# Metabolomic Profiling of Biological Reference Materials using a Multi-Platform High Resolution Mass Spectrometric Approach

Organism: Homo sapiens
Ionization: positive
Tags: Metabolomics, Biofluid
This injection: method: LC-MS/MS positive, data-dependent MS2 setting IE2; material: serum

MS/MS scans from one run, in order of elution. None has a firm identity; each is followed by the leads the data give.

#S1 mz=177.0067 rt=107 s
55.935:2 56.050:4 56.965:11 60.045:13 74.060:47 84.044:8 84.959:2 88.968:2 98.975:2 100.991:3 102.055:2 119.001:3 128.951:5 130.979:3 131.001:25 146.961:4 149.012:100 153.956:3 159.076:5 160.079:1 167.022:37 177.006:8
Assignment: Likely metal adduct ion.

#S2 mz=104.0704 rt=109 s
58.065:79[C3H8N+ (loss of CH2O2)] 60.081:100[C3H10N+ (loss of CO2)] 104.071:4[C4H10NO2+ (precursor)]
Assignment: Likely formula C4H9NO2 ([M+H]+, ion C4H10NO2+).
Structure candidates, most likely first: 2-aminobutyric acid, CCC(N)C(=O)O as [M+H]+ (0.13) | N-Ethylglycine, CCNCC(=O)O as [M+H]+ (0.07) | carboxy(trimethyl)azanium, C[N+](C)(C)C(=O)O as [M]+ (0.05) | Dimethylglycine, CN(C)CC(=O)O as [M+H]+ (0.04) | N-Methyl-alanine, CNC(C)C(=O)O as [M+H]+ (0.03) | none of these (0.68)

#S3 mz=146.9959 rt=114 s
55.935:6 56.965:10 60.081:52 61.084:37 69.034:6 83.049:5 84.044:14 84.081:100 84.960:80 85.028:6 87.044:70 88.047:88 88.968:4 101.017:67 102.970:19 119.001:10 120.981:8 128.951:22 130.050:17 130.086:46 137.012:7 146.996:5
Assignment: Mass differences fit CO to 119.001. No confident formula. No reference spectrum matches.

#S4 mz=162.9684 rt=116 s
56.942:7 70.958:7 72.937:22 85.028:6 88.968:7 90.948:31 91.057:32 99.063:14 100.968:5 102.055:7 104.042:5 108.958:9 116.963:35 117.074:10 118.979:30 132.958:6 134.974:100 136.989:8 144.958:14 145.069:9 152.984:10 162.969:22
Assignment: Likely inorganic or metal-containing ion.

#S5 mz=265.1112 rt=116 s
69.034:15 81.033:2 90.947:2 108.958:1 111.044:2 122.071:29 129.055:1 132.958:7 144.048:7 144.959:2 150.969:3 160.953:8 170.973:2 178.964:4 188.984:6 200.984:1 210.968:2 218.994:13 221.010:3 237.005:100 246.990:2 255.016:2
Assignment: The ion is C12H17N4OS+. Some main peaks are unassigned, so the spectrum may be mixed.

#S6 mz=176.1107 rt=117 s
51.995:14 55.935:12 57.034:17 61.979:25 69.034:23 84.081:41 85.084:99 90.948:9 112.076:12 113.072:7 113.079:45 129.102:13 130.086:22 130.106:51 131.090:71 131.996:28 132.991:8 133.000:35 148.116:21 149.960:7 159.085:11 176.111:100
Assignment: The ion is C7H15N2O3+. What was isolated is the M+1 isotope of that ion.

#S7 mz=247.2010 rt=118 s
60.044:2 70.066:1 87.977:1 90.055:10[C3H8NO2+ (loss of C9H19NO)] 104.107:100[C5H14NO+ (loss of C7H13NO2)] 115.039:3 116.070:3 133.061:2 141.025:3 155.090:2 157.061:4 158.978:2 159.076:2 188.971:4 198.956:3 200.971:5 207.121:2 218.983:4 228.966:8 229.119:2
Assignment: Likely formula C12H27N2O3 ([M]+, ion C12H27N2O3+).

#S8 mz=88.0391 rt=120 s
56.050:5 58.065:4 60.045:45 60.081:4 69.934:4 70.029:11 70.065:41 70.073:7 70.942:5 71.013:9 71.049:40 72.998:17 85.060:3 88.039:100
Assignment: Likely formula C3H5NO2 ([M+H]+, ion C3H6NO2+).

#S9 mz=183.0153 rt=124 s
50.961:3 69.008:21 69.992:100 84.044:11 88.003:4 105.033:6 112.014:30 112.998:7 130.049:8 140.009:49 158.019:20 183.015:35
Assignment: Mass differences fit HNCO to 140.009. Low-mass fragments fit 69.008 C2HN2O+. Ranked ion formulas (unconfirmed): C5H3N4O4+ (score 0.44, explains 68%). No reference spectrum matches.

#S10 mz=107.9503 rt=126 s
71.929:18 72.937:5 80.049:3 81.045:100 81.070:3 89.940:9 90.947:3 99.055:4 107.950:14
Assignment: Likely inorganic or metal-containing ion.

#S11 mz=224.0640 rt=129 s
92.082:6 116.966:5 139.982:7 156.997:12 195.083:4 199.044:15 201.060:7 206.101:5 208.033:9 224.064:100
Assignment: The ion is C7H11N3NaO4+. This ion alone may not settle the call.

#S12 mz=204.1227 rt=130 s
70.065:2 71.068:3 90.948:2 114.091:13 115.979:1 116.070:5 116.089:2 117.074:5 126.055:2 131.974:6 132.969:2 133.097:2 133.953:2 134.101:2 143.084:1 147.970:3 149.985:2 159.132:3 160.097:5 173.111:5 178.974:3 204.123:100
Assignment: The ion is C9H18NO4+. This scan alone may not settle the call.

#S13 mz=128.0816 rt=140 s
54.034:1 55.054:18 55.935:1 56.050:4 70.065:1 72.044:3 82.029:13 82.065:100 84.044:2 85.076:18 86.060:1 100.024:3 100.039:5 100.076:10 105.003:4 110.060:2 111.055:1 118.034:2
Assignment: The ion is C5H10N3O+.

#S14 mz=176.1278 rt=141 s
55.935:2 60.081:13[C3H10N+ (loss of C5H8O3)] 61.979:1 72.937:1 76.990:8 84.044:2[C4H6NO+ (loss of C4H12O2)] 85.048:3 90.948:2 99.044:2[C5H7O2+ (loss of C3H11NO)] 102.091:3[C5H12NO+ (loss of C3H6O2)] 112.076:2[C6H10NO+ (loss of C2H8O2)] 113.043:2 113.079:5 117.054:22[C5H9O3+ (loss of C3H9N)] 131.053:2 131.996:2 135.946:1 139.983:1 148.075:1 159.048:1 159.077:1 176.128:100[C8H18NO3+ (precursor)]
Assignment: The ion is C8H18NO3+. This scan alone may not settle the call.

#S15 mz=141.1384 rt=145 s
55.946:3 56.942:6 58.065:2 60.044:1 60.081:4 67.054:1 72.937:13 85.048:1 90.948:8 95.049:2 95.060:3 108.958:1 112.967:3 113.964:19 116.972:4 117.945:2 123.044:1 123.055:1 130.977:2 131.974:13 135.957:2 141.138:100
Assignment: The ion is C8H17N2+. This ion alone may not settle the call.

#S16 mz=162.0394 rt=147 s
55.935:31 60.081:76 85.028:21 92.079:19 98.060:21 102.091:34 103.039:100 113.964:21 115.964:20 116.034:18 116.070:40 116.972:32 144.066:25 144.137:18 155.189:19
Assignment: Mass differences fit CH2O2 to 116.034. Low-mass fragments fit 116.034 C4H6NO3+, 103.039 C4H7O3+, 85.028 C4H5O2+. No confident formula. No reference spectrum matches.

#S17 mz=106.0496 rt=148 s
55.935:10 60.045:100[C2H6NO+ (loss of CH2O2)] 64.928:3 69.934:2 69.983:1 70.029:2 70.943:1 87.993:5 88.039:12[C3H6NO2+ (loss of H2O)] 88.076:2 91.054:4 106.050:5[C3H8NO3+ (precursor)]
Assignment: [M+H]+ of C3H7NO3, probably SERINE, NC(CO)C(=O)O. Class: Carboxylic acids and derivatives.
Structure candidates for C3H7NO3 [M+H]+, most likely first: SERINE, NC(CO)C(=O)O (0.81) | none of these (0.19)

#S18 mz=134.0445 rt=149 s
53.939:31 58.062:3 69.934:4 70.942:8 74.024:100[C2H4NO2+ (loss of C2H4O2)] 88.039:76[C3H6NO2+ (loss of CH2O2)] 88.952:16 90.947:4 92.900:22 98.041:4 98.096:10 105.955:10 106.004:8 106.065:5 116.034:6[C4H6NO3+ (loss of H2O)] 116.106:6 116.972:5 123.966:17
Assignment: Tentatively Aspartic acid, NC(CC(=O)O)C(=O)O (C4H7NO4, [M+H]+).
Structure candidates for C4H7NO4 [M+H]+, most likely first: Aspartic acid, NC(CC(=O)O)C(=O)O (0.55) | none of these (0.45)

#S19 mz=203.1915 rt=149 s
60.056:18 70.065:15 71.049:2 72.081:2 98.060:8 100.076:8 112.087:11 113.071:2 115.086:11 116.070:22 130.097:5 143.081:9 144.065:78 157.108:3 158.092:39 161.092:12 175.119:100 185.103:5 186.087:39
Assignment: No confident formula. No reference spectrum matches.

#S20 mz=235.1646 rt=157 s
54.045:4 72.081:61[C4H10N+ (loss of C6H13NO4)] 118.086:100[C5H12NO2+ (loss of C5H11NO2)] 164.813:5 181.938:5 201.942:5
Assignment: Best ion formula, uncertain: C10H23N2O4+. Class: Carboxylic acids and derivatives.

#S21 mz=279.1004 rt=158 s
70.065:100[C4H8N+] 72.081:7[C4H10N+] 149.023:12[C8H5O3+ (loss of C2H14N2O2S)] 182.048:8[C5H12NO4S+ (loss of C5H7NO)] 270.125:5 279.100:70[C10H19N2O5S+ (precursor)]
Assignment: Likely formula C10H18N2O5S ([M+H]+, ion C10H19N2O5S+).
Structure candidates for C10H18N2O5S [M+H]+, most likely first: CS(=O)(=O)CCC(NC(=O)C1CCCN1)C(=O)O (0.07) | C=CCNCC(=O)NC(CCS(C)(=O)=O)C(=O)O (0.04) | CS(=O)(=O)CCC(NC(=O)CNC1CC1)C(=O)O (0.04) | none of these (0.85)

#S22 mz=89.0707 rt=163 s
55.054:3 55.935:2 56.965:5 58.029:100[C2H4NO+ (loss of CH5N)] 61.029:2 70.942:8 70.958:5 72.045:5[C3H6NO+ (loss of NH3)] 72.081:14 72.937:2 76.933:2 87.004:4 89.071:31[C3H9N2O+ (precursor)]
Assignment: [M+H]+ of C3H8N2O, probably 1,3-Dimethylurea, CNC(=O)NC.
Structure candidates for C3H8N2O [M+H]+, most likely first: 1,3-Dimethylurea, CNC(=O)NC (0.77) | none of these (0.23)
